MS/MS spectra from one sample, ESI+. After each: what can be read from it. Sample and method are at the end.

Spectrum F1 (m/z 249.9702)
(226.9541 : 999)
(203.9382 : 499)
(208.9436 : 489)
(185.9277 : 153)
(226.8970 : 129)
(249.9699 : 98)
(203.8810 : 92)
Reads as inorganic or metal-containing ion. (p = 0.80). tR 530 s.

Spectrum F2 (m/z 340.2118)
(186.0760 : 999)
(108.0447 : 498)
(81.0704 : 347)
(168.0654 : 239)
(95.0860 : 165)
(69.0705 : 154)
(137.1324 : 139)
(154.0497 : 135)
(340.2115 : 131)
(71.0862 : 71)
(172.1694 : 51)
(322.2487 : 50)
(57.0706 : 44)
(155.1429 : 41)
C18H30NO5+; most likely C18H29NO5 as [M+H]+. No structure assigned. (p = 0.73). tR 531 s.
Peak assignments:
  57.0706: C4H9+
  69.0705: C5H9+
  71.0862: C5H11+
  81.0704: C6H9+
  95.0860: C7H11+
  108.0447: C6H6NO+
  137.1324: C10H17+
  154.0497: C7H8NO3+
  155.1429: C10H19O+
  168.0654: C8H10NO3+
  172.1694: C10H22NO+
  186.0760: C8H12NO4+
  340.2115: C18H30NO5+ precursor

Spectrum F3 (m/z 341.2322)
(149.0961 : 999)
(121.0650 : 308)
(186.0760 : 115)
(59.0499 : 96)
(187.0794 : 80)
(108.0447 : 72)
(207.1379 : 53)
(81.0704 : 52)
Tentative composition C19H33O5+. (p = 0.69). tR 531 s.
Peak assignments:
  59.0499: C3H7O+
  81.0704: C6H9+
  121.0650: C8H9O+
  149.0961: C10H13O+
  207.1379: C13H19O2+

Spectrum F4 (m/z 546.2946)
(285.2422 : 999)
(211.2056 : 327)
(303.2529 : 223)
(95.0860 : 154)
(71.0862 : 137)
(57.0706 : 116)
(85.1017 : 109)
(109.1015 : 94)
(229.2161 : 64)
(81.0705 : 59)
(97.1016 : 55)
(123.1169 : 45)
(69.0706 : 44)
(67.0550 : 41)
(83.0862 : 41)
Tentatively the lipid SQMG 14:0 (C23H44O11S, [M+NH4]+). (p = 0.65). tR 531 s.
Peak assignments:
  57.0706: C4H9+
  67.0550: C5H7+
  69.0706: C5H9+
  71.0862: C5H11+
  81.0705: C6H9+
  83.0862: C6H11+
  85.1017: C6H13+
  95.0860: C7H11+
  97.1016: C7H13+
  109.1015: C8H13+
  123.1169: C9H15+
  211.2056: C14H27O+
  229.2161: C14H29O2+
  285.2422: C17H33O3+
  303.2529: C17H35O4+

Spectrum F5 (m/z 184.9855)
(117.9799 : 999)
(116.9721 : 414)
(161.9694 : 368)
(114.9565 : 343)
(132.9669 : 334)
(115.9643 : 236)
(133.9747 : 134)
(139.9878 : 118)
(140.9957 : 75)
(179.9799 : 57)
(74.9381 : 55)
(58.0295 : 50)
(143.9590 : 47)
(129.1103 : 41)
Reads as inorganic or metal-containing ion. (p = 0.80). tR 532 s.

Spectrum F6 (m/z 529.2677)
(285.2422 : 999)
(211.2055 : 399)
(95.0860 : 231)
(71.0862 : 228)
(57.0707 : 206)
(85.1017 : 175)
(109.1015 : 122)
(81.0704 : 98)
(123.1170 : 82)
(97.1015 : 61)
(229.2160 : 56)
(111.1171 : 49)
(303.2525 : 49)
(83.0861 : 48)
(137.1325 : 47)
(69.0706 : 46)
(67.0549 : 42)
Likely the lipid SQMG 14:0 (C23H44O11S, [M+H]+). (p = 0.82). tR 533 s.
Peak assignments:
  57.0707: C4H9+
  67.0549: C5H7+
  69.0706: C5H9+
  71.0862: C5H11+
  81.0704: C6H9+
  83.0861: C6H11+
  85.1017: C6H13+
  95.0860: C7H11+
  97.1015: C7H13+
  109.1015: C8H13+
  111.1171: C8H15+
  123.1170: C9H15+
  137.1325: C10H17+
  211.2055: C14H27O+
  229.2160: C14H29O2+
  285.2422: C17H33O3+

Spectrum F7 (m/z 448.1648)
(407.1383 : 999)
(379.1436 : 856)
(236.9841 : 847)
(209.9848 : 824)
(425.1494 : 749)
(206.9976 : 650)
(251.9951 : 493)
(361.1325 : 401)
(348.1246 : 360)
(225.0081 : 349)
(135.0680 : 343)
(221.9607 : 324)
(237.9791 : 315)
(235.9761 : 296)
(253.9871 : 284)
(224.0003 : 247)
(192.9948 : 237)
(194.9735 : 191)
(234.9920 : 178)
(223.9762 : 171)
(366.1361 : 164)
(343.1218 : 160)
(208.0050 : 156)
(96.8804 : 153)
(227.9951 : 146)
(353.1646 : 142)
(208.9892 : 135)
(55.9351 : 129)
Unknown. tR 537 s.

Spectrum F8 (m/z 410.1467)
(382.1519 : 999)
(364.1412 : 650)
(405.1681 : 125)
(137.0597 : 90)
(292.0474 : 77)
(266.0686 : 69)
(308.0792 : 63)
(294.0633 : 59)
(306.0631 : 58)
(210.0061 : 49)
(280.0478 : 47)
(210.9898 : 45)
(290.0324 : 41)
Losses from the precursor: CO to 382.1519, CH2O2 to 364.1412. tR 537 s.

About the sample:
Run type: pooled QC
Method: laboratory 9
Dataset: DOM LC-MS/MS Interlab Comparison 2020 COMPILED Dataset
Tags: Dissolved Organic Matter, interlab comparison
